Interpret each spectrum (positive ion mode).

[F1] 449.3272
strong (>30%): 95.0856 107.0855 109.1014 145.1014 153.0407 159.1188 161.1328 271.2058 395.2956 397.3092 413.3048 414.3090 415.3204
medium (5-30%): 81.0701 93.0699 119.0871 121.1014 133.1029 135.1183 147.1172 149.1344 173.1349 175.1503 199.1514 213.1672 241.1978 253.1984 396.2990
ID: Ion formula C27H45O5+; adduct and structure open. Retention time: 4.7 min.

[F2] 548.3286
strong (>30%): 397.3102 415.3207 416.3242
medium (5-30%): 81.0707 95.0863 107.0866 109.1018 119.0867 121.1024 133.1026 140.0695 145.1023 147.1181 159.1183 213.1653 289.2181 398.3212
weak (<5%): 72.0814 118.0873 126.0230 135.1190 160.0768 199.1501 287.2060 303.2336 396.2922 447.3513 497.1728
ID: By mass alone: 145.1023 C11H13+, 109.1018 C8H13+, 107.0866 C8H11+, 95.0863 C7H11+, 81.0707 C6H9+. Retention time: 4.7 min.

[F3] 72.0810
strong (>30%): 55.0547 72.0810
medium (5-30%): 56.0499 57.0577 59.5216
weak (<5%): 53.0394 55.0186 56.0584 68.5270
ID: Best ion formula, uncertain: C4H10N+. Possibly formed in the source. Retention time: 4.8 min.
Fragment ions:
- 55.0547 C4H7+ loss of NH3
- 56.0499 C3H6N+ loss of CH4
- 72.0810 precursor

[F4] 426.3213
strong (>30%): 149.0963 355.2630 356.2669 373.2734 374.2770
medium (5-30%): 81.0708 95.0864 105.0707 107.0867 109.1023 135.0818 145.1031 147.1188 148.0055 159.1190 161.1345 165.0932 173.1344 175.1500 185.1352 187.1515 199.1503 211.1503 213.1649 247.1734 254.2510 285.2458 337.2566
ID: [M+NH4]+ of C24H40O5; probably cholic acid, CC(CCC(=O)O)C1CCC2C3C(O)CC4CC(O)CCC4(C)C3CC(O)C12C or a near isomer. A better scan would help confirm this. Retention time: 4.8 min.
Structure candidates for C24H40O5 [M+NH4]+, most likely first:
- cholic acid, CC(CCC(=O)O)C1CCC2C3C(O)CC4CC(O)CCC4(C)C3CC(O)C12C 18%
- 6a,12a-Dihydroxylithocholic acid, CC(CCC(=O)O)C1CCC2C3CC(O)C4CC(O)CCC4(C)C3CC(O)C12C 6%
- 3beta,5alpha,6beta-Trihydroxycholan-24-oic Acid, CC(CCC(=O)O)C1CCC2C3CC(O)C4(O)CC(O)CCC4(C)C3CCC12C 6%
- CC(CCC(=O)O)C1CCC2C3C(O)CC4CC(O)CCC4(C)C3C(O)CC12C 6%
- CC(CCC(=O)O)C1CC(O)C2C3CCC4CC(O)CCC4(C)C3C(O)CC12C 6%
- something else 58%
Fragment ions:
- 81.0708 C6H9+
- 95.0864 C7H11+
- 105.0707 C8H9+
- 149.0963 C10H13O+
- 213.1649 C16H21+
- 355.2630 C24H35O2+ loss of H9NO3
- 373.2734 C24H37O3+ loss of 2 H2O + NH3

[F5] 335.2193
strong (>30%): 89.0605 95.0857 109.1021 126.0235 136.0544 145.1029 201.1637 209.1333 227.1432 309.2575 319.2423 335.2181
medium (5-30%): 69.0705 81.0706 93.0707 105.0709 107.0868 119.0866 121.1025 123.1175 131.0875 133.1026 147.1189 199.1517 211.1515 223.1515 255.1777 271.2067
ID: By mass alone: 123.1175 C9H15+, 119.0866 C9H11+, 109.1021 C8H13+, 105.0709 C8H9+, 95.0857 C7H11+, 93.0707 C7H9+, 89.0605 C4H9O2+, 81.0706 C6H9+, 69.0705 C5H9+. Retention time: 4.8 min.

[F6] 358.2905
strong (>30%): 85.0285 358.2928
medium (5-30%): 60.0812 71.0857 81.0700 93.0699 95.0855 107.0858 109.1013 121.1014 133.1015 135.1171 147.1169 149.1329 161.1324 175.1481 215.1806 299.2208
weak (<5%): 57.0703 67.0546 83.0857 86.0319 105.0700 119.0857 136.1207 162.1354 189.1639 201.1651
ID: By mass alone: 149.1329 C11H17+, 147.1169 C11H15+, 135.1171 C10H15+, 133.1015 C10H13+, 121.1014 C9H13+, 109.1013 C8H13+, 107.0858 C8H11+, 95.0855 C7H11+, 93.0699 C7H9+, 85.0285 C4H5O2+, 81.0700 C6H9+, 71.0857 C5H11+, 60.0812 C3H10N+. Retention time: 4.8 min.

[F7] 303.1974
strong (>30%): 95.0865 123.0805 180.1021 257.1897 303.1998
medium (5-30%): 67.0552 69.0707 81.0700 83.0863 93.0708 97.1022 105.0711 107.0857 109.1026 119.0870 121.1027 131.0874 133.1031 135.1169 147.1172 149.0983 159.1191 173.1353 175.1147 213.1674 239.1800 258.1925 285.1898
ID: By mass alone: 147.1172 C11H15+, 135.1169 C10H15+, 107.0857 C8H11+, 97.1022 C7H13+, 95.0865 C7H11+, 93.0708 C7H9+, 83.0863 C6H11+, 81.0700 C6H9+, 69.0707 C5H9+, 67.0552 C5H7+. Retention time: 4.8 min.

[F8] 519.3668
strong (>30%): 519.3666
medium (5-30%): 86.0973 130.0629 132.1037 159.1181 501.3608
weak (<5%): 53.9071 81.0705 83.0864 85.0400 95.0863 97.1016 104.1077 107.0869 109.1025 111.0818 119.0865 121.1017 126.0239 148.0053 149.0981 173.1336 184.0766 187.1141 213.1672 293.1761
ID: By mass alone: 173.1336 C13H17+, 121.1017 C9H13+, 119.0865 C9H11+, 104.1077 C5H14NO+, 97.1016 C7H13+, 95.0863 C7H11+, 86.0973 C5H12N+, 85.0400 C3H5N2O+, 83.0864 C6H11+, 81.0705 C6H9+. Retention time: 4.8 min.

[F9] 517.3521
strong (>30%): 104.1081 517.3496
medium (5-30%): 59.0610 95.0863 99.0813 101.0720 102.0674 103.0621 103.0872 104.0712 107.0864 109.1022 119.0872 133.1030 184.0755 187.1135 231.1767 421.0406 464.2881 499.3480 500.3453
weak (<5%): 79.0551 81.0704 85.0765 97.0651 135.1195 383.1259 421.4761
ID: Best ion formula, uncertain: C31H49O6+. A better scan would help confirm this. Retention time: 4.9 min.

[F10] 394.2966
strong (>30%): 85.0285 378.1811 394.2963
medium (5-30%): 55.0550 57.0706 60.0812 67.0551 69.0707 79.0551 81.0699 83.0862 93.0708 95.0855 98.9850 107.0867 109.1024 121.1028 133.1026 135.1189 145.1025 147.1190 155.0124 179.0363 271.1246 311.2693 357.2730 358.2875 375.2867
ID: Ion formula C23H40NO4+; adduct and structure open. Likely class: Fatty Acyls. A better scan would help confirm this. Retention time: 4.9 min.
Fragment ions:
- 55.0550 C4H7+
- 57.0706 C4H9+
- 60.0812 C3H10N+
- 67.0551 C5H7+
- 69.0707 C5H9+
- 79.0551 C6H7+
- 81.0699 C6H9+
- 83.0862 C6H11+
- 85.0285 C4H5O2+
- 93.0708 C7H9+
- 95.0855 C7H11+
- 394.2963 precursor

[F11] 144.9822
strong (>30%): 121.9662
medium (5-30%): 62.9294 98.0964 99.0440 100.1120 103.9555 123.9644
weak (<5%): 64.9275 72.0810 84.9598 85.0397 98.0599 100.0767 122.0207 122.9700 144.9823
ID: Likely inorganic or metal-containing ion. Retention time: 4.9 min.

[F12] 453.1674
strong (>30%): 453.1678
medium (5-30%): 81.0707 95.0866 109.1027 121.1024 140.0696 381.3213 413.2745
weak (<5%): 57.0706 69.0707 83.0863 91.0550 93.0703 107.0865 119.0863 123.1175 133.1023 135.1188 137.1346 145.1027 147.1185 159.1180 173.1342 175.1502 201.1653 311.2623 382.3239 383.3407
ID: By mass alone: 133.1023 C10H13+, 123.1175 C9H15+, 119.0863 C9H11+, 107.0865 C8H11+, 95.0866 C7H11+, 93.0703 C7H9+, 91.0550 C7H7+, 83.0863 C6H11+, 81.0707 C6H9+, 69.0707 C5H9+, 57.0706 C4H9+. Retention time: 4.9 min.

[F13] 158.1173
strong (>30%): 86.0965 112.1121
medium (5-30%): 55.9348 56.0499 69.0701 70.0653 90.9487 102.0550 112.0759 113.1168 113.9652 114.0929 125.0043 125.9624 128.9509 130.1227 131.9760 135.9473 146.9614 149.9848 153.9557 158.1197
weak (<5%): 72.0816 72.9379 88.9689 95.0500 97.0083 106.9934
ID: C8H16NO2+; most likely C8H15NO2 as [M+H]+. No structure assigned. Retention time: 4.9 min.
Fragment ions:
- 56.0499 C3H6N+ loss of C5H10O2
- 69.0701 C5H9+ loss of C3H7NO2
- 70.0653 C4H8N+ loss of C4H8O2
- 72.0816 C4H10N+ loss of C4H6O2
- 86.0965 C5H12N+ loss of C3H4O2
- 102.0550 C4H8NO2+ loss of C4H8
- 112.0759 C6H10NO+ loss of C2H6O
- 112.1121 C7H14N+ loss of CH2O2
- 130.1227 C7H16NO+ loss of CO

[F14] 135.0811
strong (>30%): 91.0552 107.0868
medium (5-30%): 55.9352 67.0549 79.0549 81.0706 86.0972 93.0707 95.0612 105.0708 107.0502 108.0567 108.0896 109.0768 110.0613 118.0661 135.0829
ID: Ion formula C9H11O+; adduct and structure open. Possibly formed in the source. Retention time: 5.0 min.

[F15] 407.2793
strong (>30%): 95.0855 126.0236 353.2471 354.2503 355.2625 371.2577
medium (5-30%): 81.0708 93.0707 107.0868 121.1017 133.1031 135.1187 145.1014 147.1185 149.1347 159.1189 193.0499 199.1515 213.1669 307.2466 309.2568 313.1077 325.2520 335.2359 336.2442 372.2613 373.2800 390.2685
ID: C24H39O5+; most likely C24H38O5 as [M+H]+. No structure assigned. Likely class: Steroids and steroid derivatives. Retention time: 5.0 min.
Fragment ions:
- 81.0708 C6H9+
- 93.0707 C7H9+
- 95.0855 C7H11+
- 121.1017 C9H13+
- 145.1014 C11H13+
- 193.0499 C10H9O4+
- 307.2466 C16H35O5+ loss of C8H4
- 309.2568 C23H33+ loss of CH6O5
- 325.2520 C23H33O+ loss of CH6O4
- 335.2359 C24H31O+ loss of H8O4
- 336.2442 C24H32O+•
- 353.2471 C24H33O2+ loss of 3 H2O
- 371.2577 C24H35O3+ loss of 2 H2O

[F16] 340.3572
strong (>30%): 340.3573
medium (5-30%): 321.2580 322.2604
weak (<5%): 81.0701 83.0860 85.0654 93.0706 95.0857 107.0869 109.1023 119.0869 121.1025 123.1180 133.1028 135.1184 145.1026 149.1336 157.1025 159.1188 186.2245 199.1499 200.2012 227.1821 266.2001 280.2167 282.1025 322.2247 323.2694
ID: Ion formula C22H46NO+; adduct and structure open. A better scan would help confirm this. Retention time: 5.0 min.

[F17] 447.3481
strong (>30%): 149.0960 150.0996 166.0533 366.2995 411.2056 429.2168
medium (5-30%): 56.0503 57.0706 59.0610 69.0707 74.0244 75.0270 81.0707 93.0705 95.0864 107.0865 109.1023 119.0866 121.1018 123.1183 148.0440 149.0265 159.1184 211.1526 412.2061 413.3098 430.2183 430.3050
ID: Best ion formula, uncertain: C28H47O4+. A better scan would help confirm this. Much of the strong signal is not assigned to this ion. Retention time: 5.0 min.

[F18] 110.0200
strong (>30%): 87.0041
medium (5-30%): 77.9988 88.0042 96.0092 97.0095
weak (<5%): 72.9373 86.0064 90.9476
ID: Probably not a sample metabolite as such: magnesium adduct ion, MgC2H4N3O+. A better scan would help confirm this. Retention time: 5.0 min.

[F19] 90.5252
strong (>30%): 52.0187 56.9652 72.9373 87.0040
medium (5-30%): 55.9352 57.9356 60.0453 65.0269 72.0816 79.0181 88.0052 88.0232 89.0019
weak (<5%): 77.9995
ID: No annotation. Retention time: 5.0 min.

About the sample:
Organism or sample type: Mus musculus
MS platform: Q-Exactive
Preparation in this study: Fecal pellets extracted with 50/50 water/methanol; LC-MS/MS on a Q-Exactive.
Sample metadata: material: feces; treatment: room air control; latitude and longitude as deposited: 32.84 N, 117.26 W; dose: 8 weeks; medium: high-fat diet; genotype: LDLR knockout; cage: 3; extract: 50/50 water/methanol; time: collection 15; setting: On counter
Title: Mouse Fecal Metabolites
Repository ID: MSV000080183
